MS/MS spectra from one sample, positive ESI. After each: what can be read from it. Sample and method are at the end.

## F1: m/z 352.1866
72.081,0.59 <C4H10N+>
116.071,0.20 <C5H10NO2+>
120.081,0.16 <C8H10N+>
136.076,0.21 <C8H10NO+>
143.082,0.17 <C6H11N2O2+>
143.118,1.00 <C7H15N2O+>
144.121,0.07
148.061,0.07 <C5H10NO4+>
161.092,0.13 <C6H13N2O3+>
165.055,0.14 <C9H9O3+>
166.086,0.14 <C9H12NO2+>
171.113,0.28 <C8H15N2O2+>
182.081,0.23 <C9H12NO3+>
189.087,0.15 <C7H13N2O4+>
Annotation: [M+H]+ of C17H25N3O5; a weak lead is Ala-Val-Tyr, CC(N)C(=O)NC(C(=O)NC(Cc1ccc(O)cc1)C(=O)O)C(C)C or something close to it. It comes off at 81 s.
Chance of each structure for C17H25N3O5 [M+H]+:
- Ala-Val-Tyr, CC(N)C(=O)NC(C(=O)NC(Cc1ccc(O)cc1)C(=O)O)C(C)C 0.51
- Val-Ala-Tyr, CC(NC(=O)C(N)C(C)C)C(=O)NC(Cc1ccc(O)cc1)C(=O)O 0.10
- Gly-Leu-Tyr, CC(C)CC(NC(=O)CN)C(=O)NC(Cc1ccc(O)cc1)C(=O)O 0.08
- not listed 0.31

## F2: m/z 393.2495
70.065,0.03
72.081,0.11 <C4H10N+>
84.081,0.53 <C5H10N+>
85.084,0.05
86.096,0.06 <C5H12N+>
101.107,0.06 <C5H13N2+>
120.081,0.06 <C8H10N+>
129.102,1.00 <C6H13N2O+>
130.106,0.06
149.023,0.11 <C8H5O3+>
150.027,0.06
183.149,0.09 <C10H19N2O+>
228.171,0.08 <C11H22N3O2+>
393.249,0.12 <precursor>
Annotation: [M+H]+ of C20H32N4O4; probably Val-Lys-Phe, CC(C)C(N)C(=O)NC(CCCCN)C(=O)NC(Cc1ccccc1)C(=O)O or a near isomer. It comes off at 82 s.
Chance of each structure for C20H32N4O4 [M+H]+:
- Val-Lys-Phe, CC(C)C(N)C(=O)NC(CCCCN)C(=O)NC(Cc1ccccc1)C(=O)O 0.74
- not listed 0.26

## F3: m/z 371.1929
70.065,0.03 <C4H8N+>
72.081,0.02 <C4H10N+>
84.081,0.02 <C5H10N+>
86.096,0.03 <C5H12N+>
90.977,0.01
91.891,0.02
99.027,0.01
101.060,0.01 <C5H9O2+>
129.103,0.04 <C6H13N2O+>
146.093,0.01 <C5H12N3O2+>
149.963,0.01
285.155,0.01 <C12H21N4O4+>
353.182,0.01 <C16H25N4O5+>
371.192,1.00 <precursor>
Annotation: Best ion formula, uncertain: C16H27N4O6+. This ion alone may not settle the call. It comes off at 83 s.

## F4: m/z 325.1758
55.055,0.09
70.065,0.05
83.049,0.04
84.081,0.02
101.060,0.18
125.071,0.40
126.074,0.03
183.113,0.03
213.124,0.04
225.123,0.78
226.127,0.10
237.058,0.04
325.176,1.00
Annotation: By mass alone: 125.071 C6H9N2O+, 101.060 C5H9O2+, 70.065 C4H8N+, 55.055 C4H7+. Formula candidates: C16H25N2O5+ 0.43. It comes off at 86 s.

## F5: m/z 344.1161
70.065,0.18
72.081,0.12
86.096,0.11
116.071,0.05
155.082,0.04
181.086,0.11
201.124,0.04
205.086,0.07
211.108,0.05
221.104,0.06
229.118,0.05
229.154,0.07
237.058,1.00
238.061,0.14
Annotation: By mass alone: 116.071 C5H10NO2+, 86.096 C5H12N+, 72.081 C4H10N+, 70.065 C4H8N+. It comes off at 87 s.

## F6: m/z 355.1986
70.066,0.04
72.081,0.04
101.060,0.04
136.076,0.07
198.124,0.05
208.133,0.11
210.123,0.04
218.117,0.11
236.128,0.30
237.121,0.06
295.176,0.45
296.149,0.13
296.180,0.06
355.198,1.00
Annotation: By mass alone: 136.076 C8H10NO+, 101.060 C5H9O2+, 72.081 C4H10N+, 70.066 C4H8N+. Formula candidates: C16H27N4O5+ 0.39. It comes off at 87 s.

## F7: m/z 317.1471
70.065,0.26 <C4H8N+>
72.081,0.13 <C4H10N+>
84.081,0.11 <C5H10N+>
86.096,0.26 <C5H12N+>
116.071,0.10 <C5H10NO2+>
129.102,0.14 <C6H13N2O+>
136.076,0.10 <C8H10NO+>
157.133,0.10 <C8H17N2O+>
196.153,0.16
204.063,0.67 <C9H11NNaO3+>
242.158,0.25
273.053,0.18
299.103,0.09
317.146,1.00 <precursor>
Annotation: Best ion formula, uncertain: C15H22N2NaO4+. It comes off at 96 s.
Chance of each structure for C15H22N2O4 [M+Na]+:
- H-Leu-Tyr-OH, CC(C)CC(N)C(=O)NC(Cc1ccc(O)cc1)C(=O)O 0.07
- Ile-Tyr, CCC(C)C(N)C(=O)NC(Cc1ccc(O)cc1)C(=O)O 0.06
- not listed 0.87

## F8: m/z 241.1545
82.065,0.17 <C5H8N+>
86.096,0.25 <C5H12N+>
121.065,0.15 <C8H9O+>
126.055,0.12 <C6H8NO2+>
127.039,0.38 <C6H7O3+>
152.071,0.14 <C8H10NO2+>
179.070,0.14
185.071,0.10
192.114,0.21
195.150,0.35 <C11H19N2O+>
196.134,0.24 <C11H18NO2+>
210.124,1.00
224.091,0.11
241.154,0.59 <precursor>
Annotation: Best ion formula, uncertain: C12H21N2O3+. It comes off at 97 s.

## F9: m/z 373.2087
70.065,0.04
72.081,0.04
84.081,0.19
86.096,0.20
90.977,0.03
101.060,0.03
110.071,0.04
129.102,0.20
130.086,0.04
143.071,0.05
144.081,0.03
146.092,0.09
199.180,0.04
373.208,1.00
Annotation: By mass alone: 146.092 C5H12N3O2+, 144.081 C10H10N+, 143.071 C7H11O3+, 130.086 C6H12NO2+, 129.102 C6H13N2O+, 110.071 C5H8N3+, 101.060 C5H9O2+, 86.096 C5H12N+, 84.081 C5H10N+, 72.081 C4H10N+, 70.065 C4H8N+. It comes off at 97 s.

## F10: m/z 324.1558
70.065,0.21 <C4H8N+>
74.060,0.76 <C3H8NO+>
84.045,0.19 <C4H6NO+>
84.081,0.14 <C5H10N+>
110.071,0.11 <C5H8N3+>
120.081,0.82 <C8H10N+>
131.082,0.51 <C5H11N2O2+>
159.076,0.59 <C6H11N2O3+>
166.086,1.00 <C9H12NO2+>
167.090,0.12
177.102,0.27 <C10H13N2O+>
207.113,0.11 <C11H15N2O2+>
223.108,0.43 <C11H15N2O3+>
225.123,0.16 <C11H17N2O3+>
Annotation: [M+H]+ of C15H21N3O5; probably Thr-Gly-Phe, CC(O)C(N)C(=O)NCC(=O)NC(Cc1ccccc1)C(=O)O or a near isomer. It comes off at 98 s.
Chance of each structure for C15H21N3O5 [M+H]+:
- Thr-Gly-Phe, CC(O)C(N)C(=O)NCC(=O)NC(Cc1ccccc1)C(=O)O 0.74
- not listed 0.26

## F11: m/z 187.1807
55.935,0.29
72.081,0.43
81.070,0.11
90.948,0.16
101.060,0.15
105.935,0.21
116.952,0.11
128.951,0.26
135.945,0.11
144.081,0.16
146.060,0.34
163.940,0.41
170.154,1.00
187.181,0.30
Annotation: Ion C10H23N2O+, likely [M+H]+ of C10H22N2O; structure open. Much of the strong signal is not assigned to this ion. It comes off at 98 s.

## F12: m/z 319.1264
70.065,0.24 <C4H8N+>
72.081,0.15 <C4H10N+>
84.081,0.28 <C5H10N+>
86.096,0.81 <C5H12N+>
105.070,0.12 <C8H9+>
116.071,0.26 <C5H10NO2+>
130.087,0.14 <C6H12NO2+>
134.081,0.35 <C5H12NO3+>
157.134,0.40 <C8H17N2O+>
218.079,0.34 <C10H13NNaO3+>
243.074,0.18 <C11H12N2NaO3+>
273.054,0.37
275.100,0.33 <C12H16N2NaO4+>
319.126,1.00 <precursor>
Annotation: Best ion formula, uncertain: C14H20N2NaO5+. A better scan would help confirm this. It comes off at 100 s.

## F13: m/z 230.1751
98.096,0.07 <C6H12N+>
101.060,0.05 <C5H9O2+>
114.066,0.05
126.091,0.21 <C7H12NO+>
144.102,1.00 <C7H14NO2+>
145.105,0.08
166.123,0.10 <C10H16NO+>
194.118,0.06
230.175,0.10 <precursor>
Annotation: Ion C12H24NO3+, likely [M+H]+ of C12H23NO3; structure open. It comes off at 101 s.

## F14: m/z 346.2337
70.065,0.04
86.096,1.00 <C5H12N+>
87.100,0.05
120.066,0.03
199.181,0.38 <C11H23N2O+>
200.184,0.05
215.139,0.06 <C10H19N2O3+>
227.175,0.17 <C12H23N2O2+>
233.149,0.07 <C10H21N2O4+>
328.222,0.03
Annotation: [M+H]+ of C16H31N3O5; a weak lead is Leu-Leu-Thr, CC(C)CC(N)C(=O)NC(CC(C)C)C(=O)NC(C(=O)O)C(C)O or something close to it. It comes off at 103 s.

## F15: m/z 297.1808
55.055,0.02 <C4H7+>
84.044,0.01 <C4H6NO+>
86.097,0.01 <C5H12N+>
97.076,0.08 <C5H9N2+>
101.060,0.03 <C5H9O2+>
110.071,0.01
120.081,0.03 <C8H10N+>
121.084,0.02
136.076,0.01 <C8H10NO+>
196.097,0.01 <C10H14NO3+>
197.129,0.14 <C10H17N2O2+>
198.132,0.01
252.171,0.03
297.181,1.00 <precursor>
Annotation: Best ion formula, uncertain: C15H25N2O4+. It comes off at 103 s.

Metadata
Sample origin: Homo sapiens
MS platform: Q Exactive
Preparation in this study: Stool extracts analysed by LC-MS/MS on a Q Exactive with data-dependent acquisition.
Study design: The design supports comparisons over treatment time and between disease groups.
Time: week 4
Clinical group: Crohn's disease
Material: feces
Data set: Untargeted Metabolomics Samples UCSD
Tags: untargeted metabolomics, LCMS
Repository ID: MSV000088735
